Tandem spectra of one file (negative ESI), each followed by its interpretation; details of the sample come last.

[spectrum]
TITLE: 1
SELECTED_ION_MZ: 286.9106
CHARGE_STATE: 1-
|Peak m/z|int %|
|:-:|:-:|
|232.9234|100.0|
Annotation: Likely metal adduct ion. (p = 0.62). Eluted at 1.3 min. Collision energy 30.

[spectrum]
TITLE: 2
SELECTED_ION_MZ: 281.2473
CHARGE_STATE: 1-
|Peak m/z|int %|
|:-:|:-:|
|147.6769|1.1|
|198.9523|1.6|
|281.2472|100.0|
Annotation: Tentative composition C18H33O2-. This scan alone may not settle the call. Eluted at 1.3 min. Collision energy 30.

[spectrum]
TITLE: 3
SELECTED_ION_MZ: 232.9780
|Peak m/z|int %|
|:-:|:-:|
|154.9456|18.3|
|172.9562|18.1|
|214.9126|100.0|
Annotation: Likely inorganic or metal-containing ion. (p = 0.80) The spectrum may be mixed. Eluted at 1.3 min. Collision energy 30.

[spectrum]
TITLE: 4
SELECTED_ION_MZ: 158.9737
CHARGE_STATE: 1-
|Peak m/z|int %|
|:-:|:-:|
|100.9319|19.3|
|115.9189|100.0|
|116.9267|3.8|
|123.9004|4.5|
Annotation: Likely inorganic or metal-containing ion. (p = 0.80). Eluted at 1.4 min. Collision energy 30.

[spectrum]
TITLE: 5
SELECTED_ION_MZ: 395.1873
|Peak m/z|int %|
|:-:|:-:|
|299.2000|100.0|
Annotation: Tentative composition C21H31O5S-. This scan alone may not settle the call. (p = 0.80). Eluted at 1.4 min. Collision energy 30.
Peak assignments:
- 299.2000 C20H27O2- loss of CH4O3S

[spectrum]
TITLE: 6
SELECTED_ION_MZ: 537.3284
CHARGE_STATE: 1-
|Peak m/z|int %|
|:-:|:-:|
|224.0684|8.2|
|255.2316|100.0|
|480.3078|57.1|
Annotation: Likely formula C25H51N2O8P ([M-H]-, ion C25H50N2O8P-). Class: Glycerophospholipids. (p = 0.83). Eluted at 1.4 min. Collision energy 30.
Peak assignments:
- 224.0684 C7H15NO5P-
- 255.2316 C16H31O2-
- 480.3078 C23H47NO7P- loss of C2H3NO
Ranked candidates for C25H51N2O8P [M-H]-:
- 15% CCCCCCCCCCCCCCCC(=O)OCC(COP(=O)(O)OCCN(C)C)OC(=O)NC (in silico)
- 85% not listed

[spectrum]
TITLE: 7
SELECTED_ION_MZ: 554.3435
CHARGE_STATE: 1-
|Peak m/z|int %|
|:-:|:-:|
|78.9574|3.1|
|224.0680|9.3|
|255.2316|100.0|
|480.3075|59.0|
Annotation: Probably LPC 16:0, C24H50NO7P, as [M+CH3COO]-. (p = 0.75). Eluted at 1.4 min. Collision energy 30.
Peak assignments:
- 224.0680 C7H15NO5P-
- 255.2316 C16H31O2-
- 480.3075 C23H47NO7P- loss of C3H6O2

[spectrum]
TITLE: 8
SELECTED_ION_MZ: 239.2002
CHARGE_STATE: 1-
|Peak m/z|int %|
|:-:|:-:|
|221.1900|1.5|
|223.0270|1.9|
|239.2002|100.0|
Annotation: Tentative composition C15H27O2-. This scan alone may not settle the call. Eluted at 1.4 min. Collision energy 30.

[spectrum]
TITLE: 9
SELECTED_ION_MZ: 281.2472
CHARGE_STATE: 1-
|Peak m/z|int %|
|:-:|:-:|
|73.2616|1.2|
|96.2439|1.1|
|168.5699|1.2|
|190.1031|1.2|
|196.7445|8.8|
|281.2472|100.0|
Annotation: Tentative composition C18H33O2-. This scan alone may not settle the call. Eluted at 1.4 min. Collision energy 30.

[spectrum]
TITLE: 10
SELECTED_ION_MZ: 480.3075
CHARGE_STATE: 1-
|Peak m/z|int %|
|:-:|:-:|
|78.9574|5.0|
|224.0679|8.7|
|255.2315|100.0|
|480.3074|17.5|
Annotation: Likely formula C23H48NO7P ([M-H]-, ion C23H47NO7P-). Class: Glycerophospholipids. (p = 0.99). Eluted at 1.4 min. Collision energy 30.
Peak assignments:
- 224.0679 C7H15NO5P-
- 255.2315 C16H31O2-
- 480.3074 precursor
Ranked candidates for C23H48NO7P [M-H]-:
- 30% CCCCCCCCCCCCCCCC(=O)OCC(O)COP(=O)(O)OCCN(C)C
- 70% not listed

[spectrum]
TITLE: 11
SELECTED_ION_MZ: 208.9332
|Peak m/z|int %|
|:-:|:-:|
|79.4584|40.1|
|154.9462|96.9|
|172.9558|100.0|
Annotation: Tentative composition C7H4Cl3O-. This scan alone may not settle the call. (p = 0.86). Eluted at 1.5 min. Collision energy 30.
Peak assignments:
- 172.9558 C7H3Cl2O- loss of HCl

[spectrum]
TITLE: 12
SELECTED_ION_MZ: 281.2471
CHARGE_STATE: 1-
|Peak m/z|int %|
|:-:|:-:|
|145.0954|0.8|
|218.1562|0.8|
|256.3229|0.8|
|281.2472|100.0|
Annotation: Tentative composition C18H33O2-. This scan alone may not settle the call. Eluted at 1.5 min. Collision energy 30.

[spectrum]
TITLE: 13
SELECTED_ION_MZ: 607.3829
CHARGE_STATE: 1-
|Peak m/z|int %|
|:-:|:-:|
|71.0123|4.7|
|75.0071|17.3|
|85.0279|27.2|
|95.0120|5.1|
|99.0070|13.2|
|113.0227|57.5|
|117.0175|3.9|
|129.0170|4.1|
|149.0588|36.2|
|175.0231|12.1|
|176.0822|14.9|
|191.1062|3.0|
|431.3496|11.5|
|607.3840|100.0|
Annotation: Losses from the precursor: C6H8O6 to 431.3496. Ranked ion formulas (unconfirmed): C28H56N4O8P- (83% of fragment height). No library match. Eluted at 1.5 min. Collision energy 30.

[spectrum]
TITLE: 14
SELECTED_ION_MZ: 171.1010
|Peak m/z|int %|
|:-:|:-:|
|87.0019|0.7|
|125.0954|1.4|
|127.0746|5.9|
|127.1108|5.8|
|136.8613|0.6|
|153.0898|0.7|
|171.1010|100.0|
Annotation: Tentative composition C9H15O3-. Eluted at 1.5 min. Collision energy 30.

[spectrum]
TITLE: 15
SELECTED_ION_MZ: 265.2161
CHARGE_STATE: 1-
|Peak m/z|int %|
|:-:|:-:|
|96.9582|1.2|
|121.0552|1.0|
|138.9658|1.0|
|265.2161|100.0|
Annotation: Tentative composition C17H29O2-. This scan alone may not settle the call. Eluted at 1.5 min. Collision energy 30.

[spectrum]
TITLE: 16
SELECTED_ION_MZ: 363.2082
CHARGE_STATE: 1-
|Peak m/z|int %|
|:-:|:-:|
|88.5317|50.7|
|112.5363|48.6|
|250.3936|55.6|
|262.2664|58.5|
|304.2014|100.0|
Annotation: The ion is C22H32ClO2-. Another ion of the same compound would help confirm this. Much of the strong signal is not assigned to this ion. Eluted at 1.6 min. Collision energy 30.

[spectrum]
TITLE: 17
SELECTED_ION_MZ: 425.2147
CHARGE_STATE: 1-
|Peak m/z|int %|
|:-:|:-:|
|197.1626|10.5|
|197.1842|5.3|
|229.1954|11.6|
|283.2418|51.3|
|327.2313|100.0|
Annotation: Ranked ion formulas (unconfirmed): C26H33O3S- (70% of fragment height). Top candidate: [M-H]- of C26H34O3S. Under C26H33O3S-: fragment formulas: 327.2313 C22H31O2-, 229.1954 C17H25-. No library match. Eluted at 1.6 min. Collision energy 30.

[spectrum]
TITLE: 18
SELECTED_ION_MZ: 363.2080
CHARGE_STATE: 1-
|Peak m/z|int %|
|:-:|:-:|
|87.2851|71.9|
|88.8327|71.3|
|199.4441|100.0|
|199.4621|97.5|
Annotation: The ion is C22H32ClO2-. Another ion of the same compound would help confirm this. Much of the strong signal is not assigned to this ion. Eluted at 1.6 min. Collision energy 30.

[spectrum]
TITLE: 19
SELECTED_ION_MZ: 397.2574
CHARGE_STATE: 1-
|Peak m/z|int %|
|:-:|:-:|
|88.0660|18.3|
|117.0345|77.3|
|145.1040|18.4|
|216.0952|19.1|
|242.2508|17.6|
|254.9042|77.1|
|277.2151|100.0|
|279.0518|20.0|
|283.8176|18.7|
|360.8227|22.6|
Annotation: Tentative composition C22H37O6-. This scan alone may not settle the call. Eluted at 1.6 min. Collision energy 30.

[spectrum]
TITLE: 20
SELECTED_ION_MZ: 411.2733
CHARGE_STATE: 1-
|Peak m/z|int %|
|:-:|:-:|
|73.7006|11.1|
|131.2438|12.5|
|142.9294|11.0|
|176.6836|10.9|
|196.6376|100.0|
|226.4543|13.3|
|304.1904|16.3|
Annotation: Tentative composition C23H39O6-. This scan alone may not settle the call. Much of the strong signal is not assigned to this ion. Eluted at 1.6 min. Collision energy 30.

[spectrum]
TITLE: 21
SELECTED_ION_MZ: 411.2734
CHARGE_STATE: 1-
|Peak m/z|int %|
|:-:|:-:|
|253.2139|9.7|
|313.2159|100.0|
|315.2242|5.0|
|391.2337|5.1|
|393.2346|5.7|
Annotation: The ion is C23H39O6-. This scan alone may not settle the call. (p = 0.95). Eluted at 1.7 min. Collision energy 30.
Peak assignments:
- 313.2159 C21H29O2- loss of C2H10O4

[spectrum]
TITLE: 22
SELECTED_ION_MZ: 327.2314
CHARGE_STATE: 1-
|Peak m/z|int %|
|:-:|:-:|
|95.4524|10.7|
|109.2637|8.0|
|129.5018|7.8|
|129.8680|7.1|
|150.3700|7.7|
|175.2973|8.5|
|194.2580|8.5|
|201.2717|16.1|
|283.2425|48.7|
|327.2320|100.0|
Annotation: The ion is C22H31O2-. This scan alone may not settle the call. Eluted at 1.7 min. Collision energy 30.

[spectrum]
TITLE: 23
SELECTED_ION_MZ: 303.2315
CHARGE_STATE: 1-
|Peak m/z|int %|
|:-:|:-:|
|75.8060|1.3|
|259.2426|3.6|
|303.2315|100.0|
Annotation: Likely formula C20H32O2 ([M-H]-, ion C20H31O2-). This scan alone may not settle the call. (p = 0.86). Eluted at 1.7 min. Collision energy 30.
Peak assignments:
- 259.2426 C19H31- loss of CO2
- 303.2315 precursor

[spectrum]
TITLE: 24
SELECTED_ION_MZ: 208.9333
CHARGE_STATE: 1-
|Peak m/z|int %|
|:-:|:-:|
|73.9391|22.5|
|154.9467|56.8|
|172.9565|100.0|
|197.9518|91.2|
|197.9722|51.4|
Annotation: Likely inorganic or metal-containing ion. (p = 0.65). Eluted at 1.7 min. Collision energy 30.

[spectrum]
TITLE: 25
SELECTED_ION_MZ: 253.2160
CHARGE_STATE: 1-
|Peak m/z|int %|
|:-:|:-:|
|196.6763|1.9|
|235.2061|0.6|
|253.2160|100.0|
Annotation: The ion is C16H29O2-. This scan alone may not settle the call. Eluted at 1.8 min. Collision energy 30.

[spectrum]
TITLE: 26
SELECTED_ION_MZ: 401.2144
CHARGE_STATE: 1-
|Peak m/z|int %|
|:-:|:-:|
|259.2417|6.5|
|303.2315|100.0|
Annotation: Ranked ion formulas (unconfirmed): C24H33O3S- (80% of fragment height). Top candidate: [M-H]- of C24H34O3S. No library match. Eluted at 1.8 min. Collision energy 30.

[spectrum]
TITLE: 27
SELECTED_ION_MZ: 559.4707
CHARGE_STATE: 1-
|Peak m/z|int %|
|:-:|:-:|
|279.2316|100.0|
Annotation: The ion is C36H63O4-. This scan alone may not settle the call. (p = 0.93). Eluted at 1.9 min. Collision energy 30.
Peak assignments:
- 279.2316 C18H31O2-

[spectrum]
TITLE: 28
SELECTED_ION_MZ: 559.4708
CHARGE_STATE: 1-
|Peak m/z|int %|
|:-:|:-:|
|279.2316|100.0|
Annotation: The ion is C36H63O4-. This scan alone may not settle the call. (p = 0.93). Eluted at 1.9 min. Collision energy 30.
Peak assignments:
- 279.2316 C18H31O2-

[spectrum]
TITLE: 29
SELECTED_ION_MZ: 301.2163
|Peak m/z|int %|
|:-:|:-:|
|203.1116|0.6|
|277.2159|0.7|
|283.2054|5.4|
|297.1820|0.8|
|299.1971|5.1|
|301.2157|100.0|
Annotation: Tentative composition C20H29O2-. This scan alone may not settle the call. Eluted at 1.9 min. Collision energy 30.

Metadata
Organism: Homo sapiens
Acquired on: Thermo Q Exactive Plus Orbitrap
Preparation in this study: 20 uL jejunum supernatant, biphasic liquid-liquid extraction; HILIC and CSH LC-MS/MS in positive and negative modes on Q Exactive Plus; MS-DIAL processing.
Sample: method: CSH, negative mode; material: jejunum lumen supernatant; time: time point 12; factor: Time point 12
Project: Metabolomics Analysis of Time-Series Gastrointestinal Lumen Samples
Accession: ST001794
